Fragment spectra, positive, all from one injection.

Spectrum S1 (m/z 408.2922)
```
(55.055, 10%) C4H7+
(57.070, 8%) C4H9+
(67.055, 18%) C5H7+
(69.070, 25%) C5H9+
(76.022, 7%) C2H6NS+
(79.055, 13%) C6H7+
(81.070, 100%) C6H9+
(83.061, 8%)
(83.086, 7%) C6H11+
(84.045, 22%) C4H6NO+
(93.070, 24%) C7H9+
(95.086, 51%) C7H11+
(98.985, 6%)
(107.086, 26%) C8H11+
(109.101, 27%) C8H13+
(119.016, 12%) C4H7O2S+
(121.101, 26%) C9H13+
(123.117, 13%) C9H15+
(129.066, 14%)
(130.050, 31%)
(135.117, 15%) C10H15+
(136.043, 54%) C4H10NO2S+
(137.132, 9%) C10H17+
(147.076, 10%)
(149.132, 16%) C11H17+
(155.010, 9%)
(169.025, 7%)
(184.073, 9%)
```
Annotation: C24H42NO2S+; most likely C24H41NO2S as [M+H]+. No structure assigned. This scan alone may not settle the call. Elutes at 3.0 min.
Possible structures for C24H41NO2S [M+H]+ (probability): COC(=O)C(N)CSCC=C(C)CCC=C(C)CCC=C(C)CCC=C(C)C (34%); COC(=O)C(CS)NCC=C(C)CCC=C(C)CCC=C(C)CCC=C(C)C (4%); COC(=O)C(N)CSC(C=C(C)CCC=C(C)C)CC=C(C)CCC=C(C)C (3%); none of these (59%)

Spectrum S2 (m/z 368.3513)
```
(55.055, 21%) C4H7+
(57.071, 7%) C4H9+
(60.081, 2%)
(67.055, 11%) C5H7+
(69.070, 25%) C5H9+
(71.086, 4%)
(73.029, 2%)
(79.055, 4%) C6H7+
(81.070, 12%) C6H9+
(83.086, 16%) C6H11+
(93.070, 5%) C7H9+
(95.086, 12%) C7H11+
(97.101, 7%) C7H13+
(99.044, 4%)
(107.086, 4%)
(109.101, 6%) C8H13+
(121.101, 3%)
(135.117, 3%)
(147.117, 2%)
(309.278, 100%) C20H37O2+ loss of C3H9N
(310.281, 19%)
(324.326, 4%)
(368.352, 81%) C23H46NO2+ (precursor)
```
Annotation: Tentatively the lipid FA 18:1 ester of choline (C23H46NO2, [M]+). Elutes at 3.0 min.

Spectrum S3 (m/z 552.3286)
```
(55.055, 6%) C4H7+
(57.071, 19%) C4H9+
(60.081, 15%) C3H10N+
(67.055, 11%) C5H7+
(71.050, 56%) C4H7O+
(71.073, 8%)
(71.086, 11%) C5H11+
(72.081, 11%) C4H10N+
(81.070, 12%) C6H9+
(83.086, 6%) C6H11+
(85.102, 8%) C6H13+
(86.097, 57%) C5H12N+
(87.100, 12%)
(88.040, 12%) C3H6NO2+
(95.086, 16%) C7H11+
(98.984, 6%) H4O4P+
(99.044, 19%) C5H7O2+
(104.107, 65%) C5H14NO+
(105.111, 17%)
(109.101, 7%) C8H13+
(124.076, 7%) C7H10NO+
(125.000, 27%) C2H6O4P+
(184.073, 75%) C5H15NO4P+
(185.077, 24%)
(186.078, 17%)
(411.310, 100%) C24H43O5+ loss of C2H8NO4P
(412.313, 28%)
(550.384, 15%)
```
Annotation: Best ion formula, uncertain: C26H51NO9P+. Elutes at 3.0 min.

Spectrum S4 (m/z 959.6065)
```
(67.055, 7%) C5H7+
(69.070, 11%) C5H9+
(70.066, 3%)
(81.070, 9%) C6H9+
(83.086, 9%) C6H11+
(86.097, 11%) C5H12N+
(93.070, 4%) C7H9+
(95.086, 10%) C7H11+
(97.101, 5%) C7H13+
(98.985, 6%) H4O4P+
(104.107, 13%) C5H14NO+
(109.101, 5%) C8H13+
(121.101, 5%) C9H13+
(125.000, 6%) C2H6O4P+
(135.116, 3%)
(155.010, 5%)
(184.073, 24%) C5H15NO4P+
(216.064, 3%)
(265.252, 3%)
(308.294, 11%) C20H38NO+
(339.289, 100%) C21H39O3+
(340.292, 18%)
(419.255, 7%)
(462.297, 45%) C23H45NO6P+
(463.301, 10%)
(480.308, 88%)
(481.311, 17%)
(522.355, 9%)
```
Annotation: Best ion formula, uncertain: C46H93N2O14P2+. Elutes at 3.0 min.

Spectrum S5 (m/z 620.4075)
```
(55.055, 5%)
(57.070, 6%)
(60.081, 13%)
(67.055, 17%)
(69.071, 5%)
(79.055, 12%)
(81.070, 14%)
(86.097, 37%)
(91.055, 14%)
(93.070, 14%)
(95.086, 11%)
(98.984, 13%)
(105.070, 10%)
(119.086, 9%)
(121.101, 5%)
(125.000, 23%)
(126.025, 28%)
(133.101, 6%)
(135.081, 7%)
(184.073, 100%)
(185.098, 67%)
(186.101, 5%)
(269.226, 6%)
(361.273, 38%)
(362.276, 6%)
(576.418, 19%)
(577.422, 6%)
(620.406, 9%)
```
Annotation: Mass differences fit CO2 to 576.418. Small ions: 133.101 C10H13+, 121.101 C9H13+, 119.086 C9H11+, 105.070 C8H9+, 95.086 C7H11+, 93.070 C7H9+, 91.055 C7H7+, 86.097 C5H12N+, 81.070 C6H9+, 79.055 C6H7+, 67.055 C5H7+, 60.081 C3H10N+, 57.070 C4H9+, 55.055 C4H7+. No formula scored well. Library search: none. Elutes at 3.0 min.

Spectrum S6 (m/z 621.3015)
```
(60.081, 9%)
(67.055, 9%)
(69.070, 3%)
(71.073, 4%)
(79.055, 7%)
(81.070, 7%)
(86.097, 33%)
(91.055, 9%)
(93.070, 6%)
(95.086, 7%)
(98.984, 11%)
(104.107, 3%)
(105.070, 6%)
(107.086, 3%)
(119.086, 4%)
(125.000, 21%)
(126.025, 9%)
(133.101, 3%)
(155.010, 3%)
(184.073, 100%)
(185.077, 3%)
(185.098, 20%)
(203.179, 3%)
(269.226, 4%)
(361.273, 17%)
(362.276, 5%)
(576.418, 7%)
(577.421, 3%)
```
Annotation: Small ions: 105.070 C8H9+, 95.086 C7H11+, 93.070 C7H9+, 91.055 C7H7+, 86.097 C5H12N+, 81.070 C6H9+, 79.055 C6H7+, 67.055 C5H7+, 60.081 C3H10N+. No formula scored well. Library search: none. Elutes at 3.0 min.

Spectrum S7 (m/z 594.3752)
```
(60.081, 6%) C3H10N+
(71.074, 4%)
(86.097, 33%) C5H12N+
(98.984, 3%)
(104.107, 3%)
(125.000, 21%) C2H6O4P+
(184.073, 100%) C5H15NO4P+
(185.077, 5%)
(594.375, 8%) C29H57NO9P+ (precursor)
```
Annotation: Likely the lipid PC 21:1;O (C29H57NO9P, [M]+). Elutes at 3.0 min.

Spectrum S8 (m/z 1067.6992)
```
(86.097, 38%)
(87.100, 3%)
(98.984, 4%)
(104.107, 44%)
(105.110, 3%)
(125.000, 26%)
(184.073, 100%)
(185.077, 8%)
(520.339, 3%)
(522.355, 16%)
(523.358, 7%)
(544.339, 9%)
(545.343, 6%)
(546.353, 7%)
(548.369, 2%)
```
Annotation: Small ions: 104.107 C5H14NO+, 86.097 C5H12N+. Possible markers: 104.107 (choline). No formula scored well. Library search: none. Elutes at 3.0 min.

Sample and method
Sample origin: Mus musculus
Instrument: Q Exactive Plus
Method: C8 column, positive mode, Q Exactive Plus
Time: 17 days after infection
Strain: C3H/HeJ
Health: acute Chagas disease
Treatment: infected, carnitine
Material: liver
Study: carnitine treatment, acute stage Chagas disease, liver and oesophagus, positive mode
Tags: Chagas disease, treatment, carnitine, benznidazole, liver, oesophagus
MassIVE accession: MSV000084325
